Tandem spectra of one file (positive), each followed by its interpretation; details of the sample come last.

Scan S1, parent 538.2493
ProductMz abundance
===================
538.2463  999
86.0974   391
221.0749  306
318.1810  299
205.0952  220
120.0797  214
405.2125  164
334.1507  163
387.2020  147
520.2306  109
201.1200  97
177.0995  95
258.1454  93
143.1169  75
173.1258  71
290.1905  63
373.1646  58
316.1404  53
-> By mass alone: 86.0974 C5H12N+. Possible markers: 86.0974 (leucine or isoleucine immonium). Formula: undetermined. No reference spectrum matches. Elutes at 572 s.

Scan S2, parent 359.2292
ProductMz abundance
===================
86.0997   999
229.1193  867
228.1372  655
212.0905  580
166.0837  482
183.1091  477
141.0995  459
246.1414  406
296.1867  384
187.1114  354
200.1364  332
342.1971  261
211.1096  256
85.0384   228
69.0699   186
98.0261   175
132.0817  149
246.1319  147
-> The ion is C16H31N4O5+. Elutes at 578 s.
Peaks:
  m/z 229.1193 C10H17N2O4+
  m/z 212.0905 C8H12N4O3+•
  m/z 211.1096 C10H15N2O3+
  m/z 187.1114 C13H15O+
  m/z 183.1091 C4H15N4O4+
  m/z 132.0817 C9H10N+
  m/z 69.0699 C5H9+

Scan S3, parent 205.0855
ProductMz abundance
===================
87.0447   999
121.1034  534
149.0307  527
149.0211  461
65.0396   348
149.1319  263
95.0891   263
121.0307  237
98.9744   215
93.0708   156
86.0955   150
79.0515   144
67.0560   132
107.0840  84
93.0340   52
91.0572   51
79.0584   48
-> By mass alone: 93.0708 C7H9+, 87.0447 C4H7O2+, 86.0955 C5H12N+, 65.0396 C5H5+. Possible markers: 86.0955 (leucine or isoleucine immonium). Formula: undetermined. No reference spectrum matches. Elutes at 574 s.

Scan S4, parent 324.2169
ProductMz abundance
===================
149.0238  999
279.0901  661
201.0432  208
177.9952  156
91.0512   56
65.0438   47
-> Ion C18H30NO4+, likely [M+NH4]+ of C18H26O4; structure open. Some main peaks are unassigned, so the spectrum may be mixed. Elutes at 574 s.

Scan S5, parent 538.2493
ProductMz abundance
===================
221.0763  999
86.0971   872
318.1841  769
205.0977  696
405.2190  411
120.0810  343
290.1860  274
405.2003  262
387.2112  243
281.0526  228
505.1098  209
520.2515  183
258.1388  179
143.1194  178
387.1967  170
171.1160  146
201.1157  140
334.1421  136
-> Ion C24H36N5O9+, likely [M+H]+ of C24H35N5O9; structure open. A better scan would help confirm this. Elutes at 573 s.
Peaks:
  m/z 405.2190 C23H27N5O2+•
  m/z 290.1860 C16H24N3O2+
  m/z 281.0526 C10H9N4O6+
  m/z 221.0763 C7H13N2O6+
  m/z 205.0977 C11H13N2O2+
  m/z 201.1157 C13H15NO+•
  m/z 171.1160 C13H15+
  m/z 120.0810 C8H10N+
  m/z 86.0971 C5H12N+

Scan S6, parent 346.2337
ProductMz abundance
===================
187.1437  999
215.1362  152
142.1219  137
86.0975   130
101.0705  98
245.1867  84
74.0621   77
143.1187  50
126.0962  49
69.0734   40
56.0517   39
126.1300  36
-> Tentatively Thr-Ile-Leu, CCC(C)C(NC(=O)C(N)C(C)O)C(=O)NC(CC(C)C)C(=O)O or a related isomer (C16H31N3O5, [M+H]+). Elutes at 577 s.
Peaks:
  m/z 245.1867 C12H25N2O3+
  m/z 187.1437 C9H19N2O2+
  m/z 143.1187 C7H15N2O+
  m/z 142.1219 C8H16NO+
  m/z 101.0705 C4H9N2O+
  m/z 86.0975 C5H12N+
Candidates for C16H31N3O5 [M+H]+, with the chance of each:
  Thr-Ile-Leu, CCC(C)C(NC(=O)C(N)C(C)O)C(=O)NC(CC(C)C)C(=O)O 7%
  Thr-Ile-Ile, CCC(C)C(NC(=O)C(NC(=O)C(N)C(C)O)C(C)CC)C(=O)O 5%
  Thr-Leu-Leu, CC(C)CC(NC(=O)C(CC(C)C)NC(=O)C(N)C(C)O)C(=O)O 5%
  Thr-Leu-Ile, CCC(C)C(NC(=O)C(CC(C)C)NC(=O)C(N)C(C)O)C(=O)O 4%
  other 79%

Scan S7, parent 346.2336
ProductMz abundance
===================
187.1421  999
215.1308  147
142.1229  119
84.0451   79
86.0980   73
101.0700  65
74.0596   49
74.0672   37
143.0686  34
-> The ion is C16H32N3O5+. A better scan would help confirm this. Some main peaks are unassigned, so the spectrum may be mixed. Elutes at 579 s.

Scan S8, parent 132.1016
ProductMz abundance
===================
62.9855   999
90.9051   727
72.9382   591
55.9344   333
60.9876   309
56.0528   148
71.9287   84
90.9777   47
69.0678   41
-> The ion is C6H14NO2+. A better scan would help confirm this. Some main peaks are unassigned, so the spectrum may be mixed. Elutes at 576 s.

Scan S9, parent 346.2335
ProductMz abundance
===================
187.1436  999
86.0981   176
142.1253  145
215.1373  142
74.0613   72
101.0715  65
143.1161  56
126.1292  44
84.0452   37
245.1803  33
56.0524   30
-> Tentatively Thr-Leu-Ile, CCC(C)C(NC(=O)C(CC(C)C)NC(=O)C(N)C(C)O)C(=O)O or a related isomer (C16H31N3O5, [M+H]+). Class: Polypeptides. A better scan would help confirm this. Elutes at 574 s.
Peaks:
  m/z 187.1436 C9H19N2O2+
  m/z 126.1292 C8H16N+
  m/z 101.0715 C4H9N2O+
  m/z 74.0613 C3H8NO+
Candidates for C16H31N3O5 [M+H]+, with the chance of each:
  Thr-Ile-Ile, CCC(C)C(NC(=O)C(NC(=O)C(N)C(C)O)C(C)CC)C(=O)O 12%
  Thr-Ile-Leu, CCC(C)C(NC(=O)C(N)C(C)O)C(=O)NC(CC(C)C)C(=O)O 7%
  Thr-Leu-Ile, CCC(C)C(NC(=O)C(CC(C)C)NC(=O)C(N)C(C)O)C(=O)O 5%
  other 76%

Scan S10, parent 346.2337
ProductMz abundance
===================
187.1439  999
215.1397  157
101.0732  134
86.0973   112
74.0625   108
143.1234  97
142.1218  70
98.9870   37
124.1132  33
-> Tentatively Thr-Leu-Ile, CCC(C)C(NC(=O)C(CC(C)C)NC(=O)C(N)C(C)O)C(=O)O or a related isomer (C16H31N3O5, [M+H]+). Class: Polypeptides. Elutes at 578 s.
Peaks:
  m/z 215.1397 C10H19N2O3+
  m/z 187.1439 C9H19N2O2+
  m/z 142.1218 C8H16NO+
  m/z 86.0973 C5H12N+
Candidates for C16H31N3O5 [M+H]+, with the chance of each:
  Thr-Ile-Ile, CCC(C)C(NC(=O)C(NC(=O)C(N)C(C)O)C(C)CC)C(=O)O 13%
  Thr-Ile-Leu, CCC(C)C(NC(=O)C(N)C(C)O)C(=O)NC(CC(C)C)C(=O)O 7%
  Thr-Leu-Ile, CCC(C)C(NC(=O)C(CC(C)C)NC(=O)C(N)C(C)O)C(=O)O 5%
  other 75%

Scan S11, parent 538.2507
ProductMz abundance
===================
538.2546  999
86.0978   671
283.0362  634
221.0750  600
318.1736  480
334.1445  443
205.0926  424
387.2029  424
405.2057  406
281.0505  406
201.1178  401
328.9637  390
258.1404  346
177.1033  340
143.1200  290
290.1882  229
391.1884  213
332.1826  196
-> Ion formula probably C24H36N5O9+. Elutes at 574 s.
Peaks:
  m/z 538.2546 precursor
  m/z 405.2057 C21H29N2O6+
  m/z 391.1884 C20H27N2O6+
  m/z 334.1445 C21H20NO3+
  m/z 332.1826 C14H26N3O6+
  m/z 318.1736 C21H22N2O+•
  m/z 281.0505 C10H9N4O6+
  m/z 258.1404 C6H20N5O6+
  m/z 205.0926 C6H13N4O4+
  m/z 177.1033 C10H13N2O+
  m/z 86.0978 C5H12N+
Candidates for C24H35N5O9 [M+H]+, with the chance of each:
  CCC(C)C(NC(=O)C(Cc1ccccc1)NC(=O)CN)C(=O)NC(CO)C(=O)NC(CC(=O)O)C(=O)O (in silico) 10%
  other 90%

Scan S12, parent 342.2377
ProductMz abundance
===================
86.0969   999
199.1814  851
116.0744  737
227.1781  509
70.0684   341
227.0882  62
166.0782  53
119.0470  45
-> Tentatively Ile-Ile-Pro, CCC(C)C(N)C(=O)NC(C(=O)N1CCCC1C(=O)O)C(C)CC or a related isomer (C17H31N3O4, [M+H]+). Elutes at 572 s.
Peaks:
  m/z 199.1814 C11H23N2O+
  m/z 86.0969 C5H12N+
Candidates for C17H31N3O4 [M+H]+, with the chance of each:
  Ile-Ile-Pro, CCC(C)C(N)C(=O)NC(C(=O)N1CCCC1C(=O)O)C(C)CC 13%
  Ile-Leu-Pro, CCC(C)C(N)C(=O)NC(CC(C)C)C(=O)N1CCCC1C(=O)O 8%
  Leu-Ile-Pro, CCC(C)C(NC(=O)C(N)CC(C)C)C(=O)N1CCCC1C(=O)O 5%
  Leu-Leu-Pro, CC(C)CC(N)C(=O)NC(CC(C)C)C(=O)N1CCCC1C(=O)O 5%
  other 69%

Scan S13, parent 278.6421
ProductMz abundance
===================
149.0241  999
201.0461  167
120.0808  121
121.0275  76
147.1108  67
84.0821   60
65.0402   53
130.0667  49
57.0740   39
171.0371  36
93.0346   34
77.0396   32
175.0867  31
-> Formula: undetermined. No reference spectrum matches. Elutes at 579 s.

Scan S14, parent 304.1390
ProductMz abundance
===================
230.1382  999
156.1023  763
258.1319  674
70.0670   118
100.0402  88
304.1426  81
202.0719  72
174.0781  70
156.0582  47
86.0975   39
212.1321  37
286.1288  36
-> Ion C13H22NO7+, likely [M+H]+ of C13H21NO7; structure open. Elutes at 574 s.
Peaks:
  m/z 304.1426 precursor
  m/z 230.1382 C11H20NO4+ (C2H2O3 lost)
  m/z 202.0719 C8H12NO5+
  m/z 156.1023 C8H14NO2+
  m/z 100.0402 C4H6NO2+

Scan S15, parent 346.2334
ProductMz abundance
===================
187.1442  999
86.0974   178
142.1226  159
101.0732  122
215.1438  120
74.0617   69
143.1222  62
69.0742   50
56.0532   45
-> Tentatively Thr-Ile-Leu, CCC(C)C(NC(=O)C(N)C(C)O)C(=O)NC(CC(C)C)C(=O)O or a related isomer (C16H31N3O5, [M+H]+). Elutes at 575 s.
Peaks:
  m/z 215.1438 C15H19O+
  m/z 187.1442 C9H19N2O2+
  m/z 142.1226 C8H16NO+
  m/z 86.0974 C5H12N+
Candidates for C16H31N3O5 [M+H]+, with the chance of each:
  Thr-Ile-Leu, CCC(C)C(NC(=O)C(N)C(C)O)C(=O)NC(CC(C)C)C(=O)O 7%
  Thr-Ile-Ile, CCC(C)C(NC(=O)C(NC(=O)C(N)C(C)O)C(C)CC)C(=O)O 5%
  Thr-Leu-Leu, CC(C)CC(NC(=O)C(CC(C)C)NC(=O)C(N)C(C)O)C(=O)O 5%
  Thr-Leu-Ile, CCC(C)C(NC(=O)C(CC(C)C)NC(=O)C(N)C(C)O)C(=O)O 4%
  other 79%

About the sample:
Source given for the study: vinegar
Acquired on: Agilent 5977B,  TripleTOF5600
Material: commercial vinegar
Dataset: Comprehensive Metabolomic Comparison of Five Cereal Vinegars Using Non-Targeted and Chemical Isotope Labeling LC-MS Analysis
Keywords: GC-MS, LC-MS
MassIVE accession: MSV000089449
